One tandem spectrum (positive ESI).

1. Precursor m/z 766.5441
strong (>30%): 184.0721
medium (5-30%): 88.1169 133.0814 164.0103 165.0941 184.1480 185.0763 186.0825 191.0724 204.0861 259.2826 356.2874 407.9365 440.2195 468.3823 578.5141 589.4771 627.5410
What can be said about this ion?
Ion formula probably C40H78N3NaO7P+. Another ion of the same compound would help confirm this. (p = 0.64). tR 7.2 min.
Assigned peaks: 356.2874 C17H39N3NaO3+ | 440.2195 C20H36NNaO6P+

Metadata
Source given for the study: Pseudomonas aeruginosa group
MS platform: maXis
Study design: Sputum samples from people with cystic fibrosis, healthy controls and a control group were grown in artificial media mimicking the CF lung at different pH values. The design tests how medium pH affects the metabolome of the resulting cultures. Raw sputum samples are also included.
Material: sputum culture in artificial CF medium
Setting: pH 6.5
Health: cystic fibrosis
Study: WinCF pH Experiments
Accession: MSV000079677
